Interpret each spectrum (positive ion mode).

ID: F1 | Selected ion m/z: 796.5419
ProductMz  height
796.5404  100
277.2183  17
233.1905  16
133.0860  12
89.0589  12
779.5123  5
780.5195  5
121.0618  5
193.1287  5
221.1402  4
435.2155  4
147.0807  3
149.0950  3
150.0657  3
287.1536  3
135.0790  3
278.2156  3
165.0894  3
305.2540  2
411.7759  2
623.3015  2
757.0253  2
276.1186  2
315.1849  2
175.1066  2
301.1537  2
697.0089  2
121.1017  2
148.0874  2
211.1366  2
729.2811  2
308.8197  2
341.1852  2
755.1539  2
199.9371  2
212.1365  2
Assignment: Composition C40H78NO14+; not identified further. A better scan would help confirm this. (p = 0.95). Elutes at 7.7 min.
Fragment ions: m/z 89.0589 C4H9O2+; m/z 121.1017 C9H13+; m/z 135.0790 C9H11O+; m/z 147.0807 C10H11O+; m/z 149.0950 C10H13O+; m/z 165.0894 C10H13O2+; m/z 435.2155 C27H31O5+; m/z 779.5123 C40H75O14+ loss of NH3; m/z 796.5404 C40H78NO14+ precursor

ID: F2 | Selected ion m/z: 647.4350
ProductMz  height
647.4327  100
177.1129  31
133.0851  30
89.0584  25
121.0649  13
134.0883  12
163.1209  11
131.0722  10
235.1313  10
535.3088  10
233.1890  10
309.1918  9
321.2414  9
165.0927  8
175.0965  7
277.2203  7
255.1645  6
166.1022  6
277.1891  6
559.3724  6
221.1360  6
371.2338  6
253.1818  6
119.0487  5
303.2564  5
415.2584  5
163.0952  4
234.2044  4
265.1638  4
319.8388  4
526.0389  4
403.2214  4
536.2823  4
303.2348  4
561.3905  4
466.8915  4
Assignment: Tentative composition C34H63O11+. (p = 0.59). Elutes at 7.7 min.
Fragment ions: m/z 89.0584 C4H9O2+; m/z 119.0487 C8H7O+; m/z 121.0649 C8H9O+; m/z 163.0952 C7H15O4+; m/z 175.0965 C8H15O4+; m/z 177.1129 C8H17O4+; m/z 221.1360 C10H21O5+; m/z 235.1313 C14H19O3+; m/z 265.1638 C12H25O6+; m/z 309.1918 C14H29O7+; m/z 321.2414 C20H33O3+; m/z 535.3088 C26H47O11+ loss of C8H16; m/z 647.4327 C34H63O11+ precursor
Candidates for C34H62O11 [M+H]+, with the chance of each: CC(C)(C)c1ccc(OCCOCCOCCOCCOCCOCCOCCOCCOCCOCCO)c(C(C)(C)C)c1 0.21; Oxtoxynol-10, CC(C)(C)CC(C)(C)c1ccc(OCCOCCOCCOCCOCCOCCOCCOCCOCCOCCO)cc1 0.16; CCCCCCCCc1ccc(C(O)COCCOCCOCCOCCOCCOCCOCCOCCOCCO)cc1 0.04; CCCCCCCCc1ccc(OCCOCCOCCOCCOCCOCCOCCOCCOCCOCCO)cc1 0.03; none of these 0.56

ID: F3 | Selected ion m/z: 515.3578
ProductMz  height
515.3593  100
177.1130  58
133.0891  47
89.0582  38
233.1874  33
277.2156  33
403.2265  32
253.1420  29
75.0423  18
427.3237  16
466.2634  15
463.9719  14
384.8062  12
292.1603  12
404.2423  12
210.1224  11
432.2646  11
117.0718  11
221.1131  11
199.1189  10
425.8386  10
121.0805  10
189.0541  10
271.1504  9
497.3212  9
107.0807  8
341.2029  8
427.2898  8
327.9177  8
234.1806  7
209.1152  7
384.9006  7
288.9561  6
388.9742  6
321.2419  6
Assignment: Tentative composition C28H51O8+. Elutes at 7.7 min.

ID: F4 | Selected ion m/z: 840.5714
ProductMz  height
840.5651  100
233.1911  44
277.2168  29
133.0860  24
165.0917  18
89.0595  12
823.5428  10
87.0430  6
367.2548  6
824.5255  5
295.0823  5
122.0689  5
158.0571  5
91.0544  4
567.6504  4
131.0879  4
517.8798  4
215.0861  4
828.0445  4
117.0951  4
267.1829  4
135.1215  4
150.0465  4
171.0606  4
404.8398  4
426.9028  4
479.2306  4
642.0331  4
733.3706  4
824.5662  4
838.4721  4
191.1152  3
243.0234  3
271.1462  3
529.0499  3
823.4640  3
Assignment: Ion C42H82NO15+, likely [M+NH4]+ of C42H78O15; structure open. A better scan would help confirm this. (p = 0.87). Elutes at 7.6 min.
Fragment ions: m/z 87.0430 C4H7O2+; m/z 89.0595 C4H9O2+; m/z 91.0544 C7H7+; m/z 165.0917 C10H13O2+; m/z 215.0861 C17H11+; m/z 271.1462 C21H19+; m/z 277.2168 C18H29O2+; m/z 479.2306 C18H39O14+; m/z 823.5428 C42H79O15+ loss of NH3; m/z 824.5255 C41H78NO15+ loss of CH4; m/z 840.5651 C42H82NO15+ precursor
Candidates for C42H78O15 [M+NH4]+, with the chance of each: Triton X-100.14, CC(C)(C)CC(C)(C)c1ccc(OCCOCCOCCOCCOCCOCCOCCOCCOCCOCCOCCOCCOCCOCCO)cc1 0.30; CCCCCCCCc1ccc(OCCOCCOCCOCCOCCOCCOCCOCCOCCOCCOCCOCCOCCOCCO)cc1 0.09; none of these 0.61

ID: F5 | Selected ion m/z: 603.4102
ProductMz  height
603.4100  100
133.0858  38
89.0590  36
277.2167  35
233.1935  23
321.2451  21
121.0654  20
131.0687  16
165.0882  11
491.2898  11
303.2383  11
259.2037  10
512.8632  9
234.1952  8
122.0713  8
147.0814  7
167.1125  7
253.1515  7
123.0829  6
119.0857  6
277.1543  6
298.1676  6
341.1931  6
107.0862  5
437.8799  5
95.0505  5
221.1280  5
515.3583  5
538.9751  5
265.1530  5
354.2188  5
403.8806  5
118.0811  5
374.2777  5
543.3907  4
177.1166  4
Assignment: Ion C32H59O10+, likely [M+H]+ of C32H58O10; structure open. A better scan would help confirm this. (p = 0.89). Elutes at 7.6 min.
Fragment ions: m/z 89.0590 C4H9O2+; m/z 107.0862 C8H11+; m/z 119.0857 C9H11+; m/z 121.0654 C8H9O+; m/z 131.0687 C6H11O3+; m/z 147.0814 C10H11O+; m/z 259.2037 C18H27O+; m/z 277.2167 C18H29O2+; m/z 341.1931 C18H29O6+; m/z 515.3583 C28H51O8+ loss of C4H8O2; m/z 543.3907 C30H55O8+ loss of C2H4O2; m/z 603.4100 C32H59O10+ precursor
Candidates for C32H58O10 [M+H]+, with the chance of each: Igepal CA, CC(C)(C)CC(C)(C)c1ccc(OCCOCCOCCOCCOCCOCCOCCOCCOCCO)cc1 0.21; none of these 0.79

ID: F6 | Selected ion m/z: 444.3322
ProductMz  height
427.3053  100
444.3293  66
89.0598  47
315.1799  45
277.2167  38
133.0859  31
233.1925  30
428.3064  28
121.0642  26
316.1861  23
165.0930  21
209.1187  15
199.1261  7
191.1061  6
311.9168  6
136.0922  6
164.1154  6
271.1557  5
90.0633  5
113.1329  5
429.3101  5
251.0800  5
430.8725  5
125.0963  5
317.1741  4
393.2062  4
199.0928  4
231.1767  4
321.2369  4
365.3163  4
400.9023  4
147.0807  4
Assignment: Likely CC(C)(C)CC(C)(C)c1ccc(OCCOCCOCCOCCOCCO)cc1 (C24H42O6, [M+NH4]+). A better scan would help confirm this. (p = 0.72). Elutes at 7.6 min.
Fragment ions: m/z 113.1329 C8H17+ (piece *C(C)(C)CC(C)(C)C); m/z 121.0642 C8H9O+; m/z 125.0963 C8H13O+; m/z 191.1061 C12H15O2+; m/z 315.1799 C16H27O6+ (piece *c1ccc(OCCOCCOCCOCCOCCO)cc1); m/z 427.3053 C24H43O6+ loss of NH3; m/z 444.3293 C24H46NO6+ precursor
Candidates for C24H42O6 [M+NH4]+, with the chance of each: CC(C)(C)CC(C)(C)c1ccc(OCCOCCOCCOCCOCCO)cc1 0.72; none of these 0.28

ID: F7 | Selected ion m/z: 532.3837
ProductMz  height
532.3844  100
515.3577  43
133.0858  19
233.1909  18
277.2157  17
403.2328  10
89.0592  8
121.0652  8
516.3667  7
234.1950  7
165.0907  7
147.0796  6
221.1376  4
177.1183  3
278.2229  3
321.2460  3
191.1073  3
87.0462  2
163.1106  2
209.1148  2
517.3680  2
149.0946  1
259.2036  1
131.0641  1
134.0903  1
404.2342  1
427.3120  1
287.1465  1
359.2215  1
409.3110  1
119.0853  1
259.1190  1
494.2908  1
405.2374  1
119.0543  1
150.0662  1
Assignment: Likely CC(C)(C)CC(C)(C)c1ccc(OCCOCCOCCOCCOCCOCCOCCO)cc1 (C28H50O8, [M+NH4]+). (p = 0.74). Elutes at 7.6 min.
Fragment ions: m/z 121.0652 C8H9O+; m/z 147.0796 C10H11O+; m/z 163.1106 C11H15O+; m/z 165.0907 C10H13O2+; m/z 191.1073 C12H15O2+; m/z 209.1148 C12H17O3+; m/z 277.2157 C18H29O2+ (piece *CCOCCOc1ccc(C(C)(C)CC(C)(C)C)cc1); m/z 403.2328 C20H35O8+ (piece *c1ccc(OCCOCCOCCOCCOCCOCCOCCO)cc1); m/z 515.3577 C28H51O8+ loss of NH3; m/z 532.3844 C28H54NO8+ precursor
Candidates for C28H50O8 [M+NH4]+, with the chance of each: CC(C)(C)CC(C)(C)c1ccc(OCCOCCOCCOCCOCCOCCOCCO)cc1 0.74; CCCCCC(C)(C)c1ccc(OCCOCCOCCOCCOCCOCCOCCO)cc1 0.04; none of these 0.22

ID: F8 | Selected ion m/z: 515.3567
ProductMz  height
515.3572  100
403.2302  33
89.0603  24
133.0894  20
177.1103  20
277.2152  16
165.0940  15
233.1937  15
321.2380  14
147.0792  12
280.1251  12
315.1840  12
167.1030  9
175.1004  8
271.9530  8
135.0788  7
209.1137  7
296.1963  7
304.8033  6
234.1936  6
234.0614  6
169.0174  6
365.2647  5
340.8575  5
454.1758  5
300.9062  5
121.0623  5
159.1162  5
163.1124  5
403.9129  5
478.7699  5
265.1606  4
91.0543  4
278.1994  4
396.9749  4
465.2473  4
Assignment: Tentative composition C28H51O8+. Elutes at 7.6 min.

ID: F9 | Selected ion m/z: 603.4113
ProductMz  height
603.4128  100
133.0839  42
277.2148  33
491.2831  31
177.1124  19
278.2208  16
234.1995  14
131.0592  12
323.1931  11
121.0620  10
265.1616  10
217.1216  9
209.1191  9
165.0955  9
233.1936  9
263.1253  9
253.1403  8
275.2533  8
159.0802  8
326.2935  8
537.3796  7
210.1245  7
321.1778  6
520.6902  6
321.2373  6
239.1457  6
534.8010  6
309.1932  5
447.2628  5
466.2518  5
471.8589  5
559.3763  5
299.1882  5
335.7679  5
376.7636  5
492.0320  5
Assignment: Tentative composition C32H59O10+. (p = 0.58). Elutes at 7.7 min.
Fragment ions: m/z 159.0802 C11H11O+; m/z 177.1124 C8H17O4+; m/z 217.1216 C14H17O2+; m/z 253.1403 C14H21O4+; m/z 263.1253 C15H19O4+; m/z 265.1616 C12H25O6+; m/z 277.2148 C18H29O2+; m/z 491.2831 C24H43O10+ loss of C8H16; m/z 537.3796 C31H53O7+ loss of CH6O3; m/z 603.4128 C32H59O10+ precursor
Candidates for C32H58O10 [M+H]+, with the chance of each: Igepal CA, CC(C)(C)CC(C)(C)c1ccc(OCCOCCOCCOCCOCCOCCOCCOCCOCCO)cc1 0.15; CCCCCCCCc1ccc(OCCOCCOCCOCCOCCOCCOCCOCCOCCO)cc1 0.10; CC(C)CCCCCc1ccc(OCCOCCOCCOCCOCCOCCOCCOCCOCCO)cc1 0.04; none of these 0.71

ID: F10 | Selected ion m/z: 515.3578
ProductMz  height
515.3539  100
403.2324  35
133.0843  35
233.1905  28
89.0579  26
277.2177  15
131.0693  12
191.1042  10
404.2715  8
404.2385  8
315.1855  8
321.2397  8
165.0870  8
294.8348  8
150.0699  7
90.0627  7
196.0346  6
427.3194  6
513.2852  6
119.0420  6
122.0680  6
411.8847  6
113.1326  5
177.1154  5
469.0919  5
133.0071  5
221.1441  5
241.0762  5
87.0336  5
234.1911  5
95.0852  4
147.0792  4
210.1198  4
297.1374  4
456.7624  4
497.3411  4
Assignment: Tentative composition C28H51O8+. (p = 0.59). Elutes at 7.6 min.
Fragment ions: m/z 95.0852 C7H11+; m/z 113.1326 C8H17+; m/z 131.0693 C6H11O3+; m/z 147.0792 C10H11O+; m/z 191.1042 C12H15O2+; m/z 277.2177 C18H29O2+; m/z 321.2397 C20H33O3+ loss of C8H18O5; m/z 403.2324 C20H35O8+ loss of C8H16; m/z 497.3411 C28H49O7+ loss of H2O; m/z 515.3539 C28H51O8+ precursor
Candidates for C28H50O8 [M+H]+, with the chance of each: CCCCCCCCc1ccc(OCCOCCOCCOCCOCCOCCOCCO)cc1 0.23; CC(C)(C)CC(C)(C)c1ccc(OCCOCCOCCOCCOCCOCCOCCO)cc1 0.22; CCCCCC(C)(C)c1ccc(OCCOCCOCCOCCOCCOCCOCCO)cc1 0.05; none of these 0.50

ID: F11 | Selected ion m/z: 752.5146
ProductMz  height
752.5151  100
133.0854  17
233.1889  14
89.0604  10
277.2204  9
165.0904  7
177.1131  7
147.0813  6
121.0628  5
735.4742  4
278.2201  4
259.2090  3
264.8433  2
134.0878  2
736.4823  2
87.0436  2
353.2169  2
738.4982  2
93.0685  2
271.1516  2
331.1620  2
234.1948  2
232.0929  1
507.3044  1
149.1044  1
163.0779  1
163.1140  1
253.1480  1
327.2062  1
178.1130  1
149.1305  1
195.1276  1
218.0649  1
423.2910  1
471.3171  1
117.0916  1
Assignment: [M+NH4]+ of C38H70O13; a weak lead is CC(C)(C)CC(C)(C)c1ccc(OCCOCCOCCOCCOCCOCCOCCOCCOCCOCCOCCOCCO)cc1 or something close to it. (p = 0.51). Elutes at 7.6 min.
Fragment ions: m/z 87.0436 C4H7O2+; m/z 89.0604 C4H9O2+; m/z 93.0685 C7H9+; m/z 117.0916 C6H13O2+; m/z 121.0628 C8H9O+; m/z 147.0813 C10H11O+; m/z 149.1305 C11H17+; m/z 165.0904 C10H13O2+; m/z 177.1131 C8H17O4+; m/z 218.0649 C8H12NO6+; m/z 271.1516 C14H23O5+; m/z 353.2169 C16H33O8+; m/z 423.2910 C21H43O8+; m/z 471.3171 C22H47O10+; m/z 736.4823 C37H70NO13+ loss of CH4; m/z 738.4982 C37H72NO13+ loss of CH2; m/z 752.5151 C38H74NO13+ precursor
Candidates for C38H70O13 [M+NH4]+, with the chance of each: CC(C)(C)CC(C)(C)c1ccc(OCCOCCOCCOCCOCCOCCOCCOCCOCCOCCOCCOCCO)cc1 0.27; CCCCCCCCc1ccc(OCCOCCOCCOCCOCCOCCOCCOCCOCCOCCOCCOCCO)cc1 0.12; none of these 0.61

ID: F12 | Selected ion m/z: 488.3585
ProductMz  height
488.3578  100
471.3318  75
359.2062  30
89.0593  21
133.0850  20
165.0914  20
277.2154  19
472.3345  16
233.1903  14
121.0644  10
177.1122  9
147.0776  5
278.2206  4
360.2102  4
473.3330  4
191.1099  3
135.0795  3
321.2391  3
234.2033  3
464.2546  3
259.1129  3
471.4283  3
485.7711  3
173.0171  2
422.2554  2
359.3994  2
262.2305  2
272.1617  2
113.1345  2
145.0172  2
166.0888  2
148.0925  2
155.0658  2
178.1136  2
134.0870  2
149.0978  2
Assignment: Likely CC(C)(C)CC(C)(C)c1ccc(OCCOCCOCCOCCOCCOCCO)cc1 (C26H46O7, [M+NH4]+). Class: Benzene and substituted derivatives. (p = 0.75). Elutes at 7.6 min.
Fragment ions: m/z 121.0644 C8H9O+; m/z 135.0795 C9H11O+; m/z 165.0914 C10H13O2+; m/z 359.2062 C18H31O7+ (piece *c1ccc(OCCOCCOCCOCCOCCOCCO)cc1); m/z 471.3318 C26H47O7+ loss of NH3; m/z 488.3578 C26H50NO7+ precursor
Candidates for C26H46O7 [M+NH4]+, with the chance of each: CC(C)(C)CC(C)(C)c1ccc(OCCOCCOCCOCCOCCOCCO)cc1 0.75; none of these 0.25

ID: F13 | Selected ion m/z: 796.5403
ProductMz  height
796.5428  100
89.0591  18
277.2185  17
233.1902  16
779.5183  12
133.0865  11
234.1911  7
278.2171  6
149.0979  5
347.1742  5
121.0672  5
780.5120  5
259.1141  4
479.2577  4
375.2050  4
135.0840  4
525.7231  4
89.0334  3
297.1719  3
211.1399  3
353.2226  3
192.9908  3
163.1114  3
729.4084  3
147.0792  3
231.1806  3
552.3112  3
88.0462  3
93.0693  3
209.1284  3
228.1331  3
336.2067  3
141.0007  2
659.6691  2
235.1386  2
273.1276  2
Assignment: Tentative composition C40H78NO14+. (p = 0.59). Elutes at 7.6 min.
Fragment ions: m/z 89.0591 C4H9O2+; m/z 93.0693 C7H9+; m/z 147.0792 C10H11O+; m/z 163.1114 C11H15O+; m/z 273.1276 C20H17O+; m/z 353.2226 C27H29+; m/z 779.5183 C40H75O14+ loss of NH3; m/z 780.5120 C39H74NO14+ loss of CH4; m/z 796.5428 C40H78NO14+ precursor
Candidates for C40H74O14 [M+NH4]+, with the chance of each: Triton X-100.13, CC(C)(C)CC(C)(C)c1ccc(OCCOCCOCCOCCOCCOCCOCCOCCOCCOCCOCCOCCOCCO)cc1 0.09; CCCCCCCCc1ccc(OCCOCCOCCOCCOCCOCCOCCOCCOCCOCCOCCOCCOCCO)cc1 0.09; none of these 0.82

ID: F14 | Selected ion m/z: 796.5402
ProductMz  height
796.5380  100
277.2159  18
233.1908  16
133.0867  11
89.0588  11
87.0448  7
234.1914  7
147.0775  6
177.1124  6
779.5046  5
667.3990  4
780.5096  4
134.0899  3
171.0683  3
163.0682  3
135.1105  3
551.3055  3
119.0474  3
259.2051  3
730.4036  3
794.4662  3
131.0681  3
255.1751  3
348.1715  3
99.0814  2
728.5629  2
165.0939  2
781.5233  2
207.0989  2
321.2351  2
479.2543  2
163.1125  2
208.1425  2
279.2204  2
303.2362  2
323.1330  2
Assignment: Composition C40H78NO14+; not identified further. A better scan would help confirm this. (p = 0.95). Elutes at 7.6 min.
Fragment ions: m/z 87.0448 C4H7O2+; m/z 89.0588 C4H9O2+; m/z 99.0814 C6H11O+; m/z 119.0474 C8H7O+; m/z 163.1125 C11H15O+; m/z 177.1124 C8H17O4+; m/z 207.0989 C12H15O3+; m/z 255.1751 C18H23O+; m/z 259.2051 C18H27O+; m/z 277.2159 C18H29O2+; m/z 323.1330 C13H23O9+; m/z 348.1715 C26H22N+; m/z 551.3055 C26H47O12+; m/z 779.5046 C40H75O14+ loss of NH3; m/z 780.5096 C39H74NO14+ loss of CH4; m/z 796.5380 C40H78NO14+ precursor

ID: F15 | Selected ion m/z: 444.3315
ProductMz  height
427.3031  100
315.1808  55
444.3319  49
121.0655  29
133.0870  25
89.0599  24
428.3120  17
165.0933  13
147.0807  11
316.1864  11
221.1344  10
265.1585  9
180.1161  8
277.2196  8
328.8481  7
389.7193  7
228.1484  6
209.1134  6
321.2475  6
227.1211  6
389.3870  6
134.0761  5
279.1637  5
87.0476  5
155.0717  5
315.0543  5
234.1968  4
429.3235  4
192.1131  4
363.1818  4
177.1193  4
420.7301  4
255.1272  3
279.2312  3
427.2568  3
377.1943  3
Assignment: Likely CC(C)(C)CC(C)(C)c1ccc(OCCOCCOCCOCCOCCO)cc1 (C24H42O6, [M+NH4]+). A better scan would help confirm this. (p = 0.72). Elutes at 7.6 min.
Fragment ions: m/z 121.0655 C8H9O+; m/z 147.0807 C10H11O+; m/z 315.1808 C16H27O6+ (piece *c1ccc(OCCOCCOCCOCCOCCO)cc1); m/z 427.3031 C24H43O6+ loss of NH3; m/z 444.3319 C24H46NO6+ precursor
Candidates for C24H42O6 [M+NH4]+, with the chance of each: CC(C)(C)CC(C)(C)c1ccc(OCCOCCOCCOCCOCCO)cc1 0.72; none of these 0.28

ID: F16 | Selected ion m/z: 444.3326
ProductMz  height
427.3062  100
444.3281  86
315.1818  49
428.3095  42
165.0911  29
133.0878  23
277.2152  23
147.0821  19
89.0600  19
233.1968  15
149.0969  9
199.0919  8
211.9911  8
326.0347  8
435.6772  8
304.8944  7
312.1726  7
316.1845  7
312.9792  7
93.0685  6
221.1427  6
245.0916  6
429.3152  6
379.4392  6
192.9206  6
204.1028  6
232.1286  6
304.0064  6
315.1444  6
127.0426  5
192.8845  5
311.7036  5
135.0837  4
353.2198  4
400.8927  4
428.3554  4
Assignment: Composition C24H46NO6+; not identified further. A better scan would help confirm this. (p = 0.97). Elutes at 7.6 min.
Fragment ions: m/z 93.0685 C7H9+; m/z 149.0969 C10H13O+; m/z 165.0911 C10H13O2+; m/z 204.1028 C12H14NO2+; m/z 315.1818 C16H27O6+ loss of C8H19N; m/z 427.3062 C24H43O6+ loss of NH3; m/z 444.3281 C24H46NO6+ precursor

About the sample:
Organism or sample type: Citrus sinensis
Mass spectrometer: maXis 4G
This injection: extract: ethanol (100%); material: leaf
Title: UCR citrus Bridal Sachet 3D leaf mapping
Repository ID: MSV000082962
